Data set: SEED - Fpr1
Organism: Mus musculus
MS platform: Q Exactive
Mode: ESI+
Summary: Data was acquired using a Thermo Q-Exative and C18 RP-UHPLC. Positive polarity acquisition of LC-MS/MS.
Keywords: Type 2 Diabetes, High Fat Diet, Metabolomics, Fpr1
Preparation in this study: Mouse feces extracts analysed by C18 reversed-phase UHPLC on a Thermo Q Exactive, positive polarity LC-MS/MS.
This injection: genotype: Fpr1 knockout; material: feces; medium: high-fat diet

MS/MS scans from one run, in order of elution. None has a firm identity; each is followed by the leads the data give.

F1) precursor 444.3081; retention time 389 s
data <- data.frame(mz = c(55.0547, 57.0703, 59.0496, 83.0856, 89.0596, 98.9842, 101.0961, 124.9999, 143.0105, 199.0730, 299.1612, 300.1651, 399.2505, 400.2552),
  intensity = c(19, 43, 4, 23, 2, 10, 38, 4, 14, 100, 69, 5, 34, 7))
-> Likely formula C20H43O7P ([M+NH4]+, ion C20H47NO7P+). Confidence 0.88.
Annotated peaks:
- 55.0547 C4H7+
- 57.0703 C4H9+
- 83.0856 C6H11+
- 98.9842 H4O4P+
- 101.0961 C6H13O+
- 124.9999 C2H6O4P+
- 143.0105 C2H8O5P+
- 199.0730 C6H16O5P+
- 299.1612 C12H28O6P+
- 399.2505 C18H40O7P+ (C2H7N lost)

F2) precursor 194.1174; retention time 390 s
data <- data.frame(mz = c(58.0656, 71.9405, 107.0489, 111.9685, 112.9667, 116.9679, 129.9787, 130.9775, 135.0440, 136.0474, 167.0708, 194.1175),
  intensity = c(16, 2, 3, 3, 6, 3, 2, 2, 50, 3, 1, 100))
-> Ion formula C11H16NO2+; adduct and structure open. This scan alone may not settle the call. Confidence 0.97.
Annotated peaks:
- 58.0656 C3H8N+
- 107.0489 C7H7O+ (C4H9NO lost)
- 135.0440 C8H7O2+ (C3H9N lost)
- 194.1175 precursor
Chance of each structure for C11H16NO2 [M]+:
- (4-carboxyphenyl)methyl-trimethylazanium, C[N+](C)(C)Cc1ccc(C(=O)O)cc1, p=47%
- other, p=53%

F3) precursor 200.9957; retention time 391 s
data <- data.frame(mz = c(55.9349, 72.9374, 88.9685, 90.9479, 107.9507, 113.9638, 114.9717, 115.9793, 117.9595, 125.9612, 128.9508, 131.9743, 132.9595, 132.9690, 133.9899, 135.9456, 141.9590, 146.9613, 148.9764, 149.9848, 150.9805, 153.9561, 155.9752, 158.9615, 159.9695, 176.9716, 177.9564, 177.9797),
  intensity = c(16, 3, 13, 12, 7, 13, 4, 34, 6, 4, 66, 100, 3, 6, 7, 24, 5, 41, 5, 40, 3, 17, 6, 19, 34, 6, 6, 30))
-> Reads as inorganic or metal-containing ion. Confidence 0.80.

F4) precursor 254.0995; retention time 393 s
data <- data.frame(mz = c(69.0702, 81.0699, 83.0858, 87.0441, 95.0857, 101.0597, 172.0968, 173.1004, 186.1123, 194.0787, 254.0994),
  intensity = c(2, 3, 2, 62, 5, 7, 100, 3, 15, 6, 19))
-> Tentatively 2-[acetyl(2-acetyloxyethyl)amino]ethyl acetate, CC(=O)OCCN(CCOC(C)=O)C(C)=O (C10H17NO5, [M+Na]+). Confidence 0.65.
Annotated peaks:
- 87.0441 C4H7O2+
- 95.0857 C7H11+
- 101.0597 C5H9O2+
- 172.0968 C8H14NO3+ (C2H3NaO2 lost)
- 186.1123 C9H16NO3+ (CHNaO2 lost)
- 194.0787 C8H13NNaO3+ (C2H4O2 lost)
- 254.0994 precursor
Chance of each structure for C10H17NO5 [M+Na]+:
- 2-[acetyl(2-acetyloxyethyl)amino]ethyl acetate, CC(=O)OCCN(CCOC(C)=O)C(C)=O, p=65%
- other, p=35%

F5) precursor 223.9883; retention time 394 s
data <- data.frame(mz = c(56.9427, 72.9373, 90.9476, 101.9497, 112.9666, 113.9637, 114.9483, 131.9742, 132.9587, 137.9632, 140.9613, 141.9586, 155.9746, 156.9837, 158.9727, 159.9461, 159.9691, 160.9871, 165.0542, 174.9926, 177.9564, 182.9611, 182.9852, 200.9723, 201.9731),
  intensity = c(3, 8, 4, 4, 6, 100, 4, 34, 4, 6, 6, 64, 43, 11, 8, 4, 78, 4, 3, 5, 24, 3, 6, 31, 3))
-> Reads as inorganic or metal-containing ion. Confidence 0.80.

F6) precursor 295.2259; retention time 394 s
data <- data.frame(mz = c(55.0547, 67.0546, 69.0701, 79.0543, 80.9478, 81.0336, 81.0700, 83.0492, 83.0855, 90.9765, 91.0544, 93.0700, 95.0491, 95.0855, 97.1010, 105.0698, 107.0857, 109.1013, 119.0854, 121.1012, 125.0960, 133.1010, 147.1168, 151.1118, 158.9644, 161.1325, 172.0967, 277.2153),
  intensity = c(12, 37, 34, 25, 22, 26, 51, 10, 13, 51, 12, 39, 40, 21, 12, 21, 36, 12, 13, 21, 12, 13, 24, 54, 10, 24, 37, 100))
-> Likely formula C18H30O3 ([M+H]+, ion C18H31O3+). Confidence 0.88.
Annotated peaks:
- 55.0547 C4H7+
- 67.0546 C5H7+
- 69.0701 C5H9+
- 79.0543 C6H7+
- 81.0336 C5H5O+
- 81.0700 C6H9+
- 83.0492 C5H7O+
- 83.0855 C6H11+
- 91.0544 C7H7+
- 93.0700 C7H9+
- 95.0491 C6H7O+
- 95.0855 C7H11+
- 97.1010 C7H13+
- 105.0698 C8H9+
- 107.0857 C8H11+
- 109.1013 C8H13+
- 119.0854 C9H11+
- 121.1012 C9H13+
- 125.0960 C8H13O+
- 133.1010 C10H13+
- 147.1168 C11H15+
- 151.1118 C10H15O+
- 161.1325 C12H17+
- 277.2153 C18H29O2+ (H2O lost)

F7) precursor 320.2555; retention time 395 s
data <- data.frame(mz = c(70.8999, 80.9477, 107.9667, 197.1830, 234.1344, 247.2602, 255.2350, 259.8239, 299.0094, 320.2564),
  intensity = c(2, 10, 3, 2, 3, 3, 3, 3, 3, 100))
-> Ion formula C18H35NNaO2+; adduct and structure open. Another ion of the same compound would help confirm this.

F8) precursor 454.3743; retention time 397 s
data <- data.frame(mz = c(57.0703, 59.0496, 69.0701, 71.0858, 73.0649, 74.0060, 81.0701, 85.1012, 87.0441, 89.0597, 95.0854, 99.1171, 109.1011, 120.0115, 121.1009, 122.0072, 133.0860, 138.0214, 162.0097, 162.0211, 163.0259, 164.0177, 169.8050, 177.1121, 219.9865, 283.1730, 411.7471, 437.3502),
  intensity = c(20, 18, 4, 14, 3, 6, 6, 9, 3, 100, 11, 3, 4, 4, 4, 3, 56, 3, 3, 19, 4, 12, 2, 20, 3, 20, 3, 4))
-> [M+NH4]+ of C23H48O7; a weak lead is CCCCCCCCCCCOCCOCCOCCOCCOCCOCCO or something close to it. Confidence 0.64.
Annotated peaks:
- 57.0703 C4H9+
- 59.0496 C3H7O+
- 71.0858 C5H11+
- 81.0701 C6H9+
- 85.1012 C6H13+
- 89.0597 C4H9O2+
- 95.0854 C7H11+
- 109.1011 C8H13+
- 133.0860 C6H13O3+
- 177.1121 C8H17O4+
Chance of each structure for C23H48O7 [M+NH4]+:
- CCCCCCCCCCCOCCOCCOCCOCCOCCOCCO, p=64%
- other, p=36%

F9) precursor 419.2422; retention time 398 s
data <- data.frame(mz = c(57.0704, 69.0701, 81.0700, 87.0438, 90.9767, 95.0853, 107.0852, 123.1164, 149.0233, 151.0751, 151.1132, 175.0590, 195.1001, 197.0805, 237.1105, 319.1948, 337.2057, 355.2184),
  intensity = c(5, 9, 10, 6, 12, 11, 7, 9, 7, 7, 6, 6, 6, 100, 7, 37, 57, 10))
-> Likely formula C24H34O6 ([M+H]+, ion C24H35O6+). This scan alone may not settle the call. Confidence 0.80.
Annotated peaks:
- 57.0704 C4H9+
- 69.0701 C5H9+
- 81.0700 C6H9+
- 87.0438 C4H7O2+
- 95.0853 C7H11+
- 107.0852 C8H11+
- 123.1164 C9H15+
- 149.0233 C8H5O3+
- 151.0751 C9H11O2+
- 197.0805 C10H13O4+
Chance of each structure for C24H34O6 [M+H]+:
- COC1=C(OC)C(=O)C(CC=C(C)CCC=C(C)CCCC(C)C(=O)O)=C(C)C1=O (in silico), p=10%
- other, p=90%

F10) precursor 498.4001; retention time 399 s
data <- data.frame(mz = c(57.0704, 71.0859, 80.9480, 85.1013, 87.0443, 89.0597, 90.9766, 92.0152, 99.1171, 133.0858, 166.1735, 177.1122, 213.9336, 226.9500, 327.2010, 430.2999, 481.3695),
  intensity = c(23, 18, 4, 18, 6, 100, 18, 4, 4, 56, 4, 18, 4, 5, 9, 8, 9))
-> [M+NH4]+ of C25H52O8; a weak lead is CCCCCCCCCCCOCCOCCOCCOCCOCCOCCOCCO or something close to it. Confidence 0.69.
Annotated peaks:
- 57.0704 C4H9+
- 71.0859 C5H11+
- 85.1013 C6H13+
- 87.0443 C4H7O2+
- 89.0597 C4H9O2+
- 99.1171 C7H15+
- 133.0858 C6H13O3+
- 177.1122 C8H17O4+
- 327.2010 C14H31O8+
Chance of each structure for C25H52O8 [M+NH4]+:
- CCCCCCCCCCCOCCOCCOCCOCCOCCOCCOCCO, p=69%
- other, p=31%

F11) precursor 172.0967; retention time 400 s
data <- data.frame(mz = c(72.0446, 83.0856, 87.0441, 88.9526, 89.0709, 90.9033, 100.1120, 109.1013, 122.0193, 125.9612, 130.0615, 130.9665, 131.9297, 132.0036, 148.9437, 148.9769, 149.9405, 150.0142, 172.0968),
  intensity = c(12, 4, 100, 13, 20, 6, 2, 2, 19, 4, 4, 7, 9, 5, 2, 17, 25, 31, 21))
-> Tentative composition C8H14NO3+.

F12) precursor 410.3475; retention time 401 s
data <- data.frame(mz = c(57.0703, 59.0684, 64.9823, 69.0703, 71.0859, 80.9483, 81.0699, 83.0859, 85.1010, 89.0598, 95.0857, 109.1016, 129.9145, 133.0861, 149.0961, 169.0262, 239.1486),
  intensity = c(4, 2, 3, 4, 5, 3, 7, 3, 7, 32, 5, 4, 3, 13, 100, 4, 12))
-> Likely formula C21H44O6 ([M+NH4]+, ion C21H48NO6+). Confidence 0.72.
Annotated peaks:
- 71.0859 C5H11+
- 81.0699 C6H9+
- 85.1010 C6H13+
- 95.0857 C7H11+
- 149.0961 C10H13O+
- 239.1486 C10H23O6+
Chance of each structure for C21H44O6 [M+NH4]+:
- 2-[2-[2-[2-(2-undecoxyethoxy)ethoxy]ethoxy]ethoxy]ethanol, CCCCCCCCCCCOCCOCCOCCOCCOCCO, p=24%
- CCCCCCCCCC(C)OCCOCCOCCOCCOCCO, p=7%
- CCCCCCCC(C)CCOCCOCCOCCOCCOCCO, p=5%
- other, p=64%

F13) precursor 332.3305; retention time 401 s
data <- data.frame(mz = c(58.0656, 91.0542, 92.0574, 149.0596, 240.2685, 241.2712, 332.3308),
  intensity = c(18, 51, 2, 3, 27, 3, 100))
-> Likely Benzyl-dimethyl-tetradecylammonium, CCCCCCCCCCCCCC[N+](C)(C)Cc1ccccc1 or a close isomer (C23H42N, [M]+). Confidence 0.78.
Annotated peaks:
- 58.0656 C3H8N+
- 91.0542 C7H7+
- 240.2685 C16H34N+ (C7H8 lost)
- 332.3308 precursor
Chance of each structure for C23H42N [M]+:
- Benzyl-dimethyl-tetradecylammonium, CCCCCCCCCCCCCC[N+](C)(C)Cc1ccccc1, p=78%
- other, p=22%

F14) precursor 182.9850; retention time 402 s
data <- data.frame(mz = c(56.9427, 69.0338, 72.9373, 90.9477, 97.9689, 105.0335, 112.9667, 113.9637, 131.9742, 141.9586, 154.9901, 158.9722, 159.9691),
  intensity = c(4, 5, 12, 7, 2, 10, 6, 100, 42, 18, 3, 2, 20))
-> Reads as inorganic or metal-containing ion. Confidence 0.80.

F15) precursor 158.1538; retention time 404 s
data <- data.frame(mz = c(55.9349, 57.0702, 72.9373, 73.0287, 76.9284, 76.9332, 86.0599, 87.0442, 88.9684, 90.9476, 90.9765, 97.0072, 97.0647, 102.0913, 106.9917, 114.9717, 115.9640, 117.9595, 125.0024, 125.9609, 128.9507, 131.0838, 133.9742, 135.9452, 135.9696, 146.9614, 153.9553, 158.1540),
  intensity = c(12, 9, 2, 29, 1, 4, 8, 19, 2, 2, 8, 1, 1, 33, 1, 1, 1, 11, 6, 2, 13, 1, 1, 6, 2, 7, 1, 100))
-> Likely formula C9H19NO ([M+H]+, ion C9H20NO+).

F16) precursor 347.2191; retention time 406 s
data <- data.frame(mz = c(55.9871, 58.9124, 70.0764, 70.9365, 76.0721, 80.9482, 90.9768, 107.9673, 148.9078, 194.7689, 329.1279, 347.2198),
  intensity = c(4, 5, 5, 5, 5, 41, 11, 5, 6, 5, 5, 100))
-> Tentative composition C19H32NaO4+. Another ion of the same compound would help confirm this.

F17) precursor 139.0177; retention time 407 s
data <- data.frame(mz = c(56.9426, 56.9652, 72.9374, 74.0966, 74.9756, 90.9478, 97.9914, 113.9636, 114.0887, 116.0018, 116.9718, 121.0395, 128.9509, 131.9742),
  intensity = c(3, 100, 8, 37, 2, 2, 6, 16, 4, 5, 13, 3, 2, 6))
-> Reads as inorganic or metal-containing ion. Confidence 0.80.

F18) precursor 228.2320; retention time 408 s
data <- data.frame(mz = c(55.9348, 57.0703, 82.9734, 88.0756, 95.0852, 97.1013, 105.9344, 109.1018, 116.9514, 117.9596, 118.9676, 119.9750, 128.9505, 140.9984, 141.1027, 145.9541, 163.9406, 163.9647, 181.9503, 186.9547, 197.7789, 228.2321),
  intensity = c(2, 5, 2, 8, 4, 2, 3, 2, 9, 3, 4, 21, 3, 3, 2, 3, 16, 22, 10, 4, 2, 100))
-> Reads as inorganic or metal-containing ion. Confidence 0.80.

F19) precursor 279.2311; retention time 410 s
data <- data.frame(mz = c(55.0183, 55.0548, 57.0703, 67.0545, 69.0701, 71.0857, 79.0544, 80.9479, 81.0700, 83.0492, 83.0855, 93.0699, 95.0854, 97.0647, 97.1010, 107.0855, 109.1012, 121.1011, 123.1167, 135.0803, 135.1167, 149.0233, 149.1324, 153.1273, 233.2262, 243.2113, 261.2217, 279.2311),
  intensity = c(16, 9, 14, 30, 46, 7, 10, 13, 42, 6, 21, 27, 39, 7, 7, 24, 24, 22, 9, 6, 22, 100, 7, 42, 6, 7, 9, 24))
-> Ion formula C18H31O2+; adduct and structure open. Likely class: Fatty Acyls. Confidence 1.00.
Annotated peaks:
- 55.0183 C3H3O+
- 55.0548 C4H7+
- 57.0703 C4H9+
- 67.0545 C5H7+
- 69.0701 C5H9+
- 71.0857 C5H11+
- 79.0544 C6H7+
- 81.0700 C6H9+
- 83.0492 C5H7O+
- 83.0855 C6H11+
- 93.0699 C7H9+
- 95.0854 C7H11+
- 97.0647 C6H9O+
- 97.1010 C7H13+
- 107.0855 C8H11+
- 109.1012 C8H13+
- 121.1011 C9H13+
- 123.1167 C9H15+
- 135.0803 C9H11O+
- 135.1167 C10H15+
- 149.1324 C11H17+
- 153.1273 C10H17O+
- 233.2262 C17H29+ (CH2O2 lost)
- 243.2113 C18H27+ (2 H2O lost)
- 261.2217 C18H29O+ (H2O lost)
- 279.2311 precursor
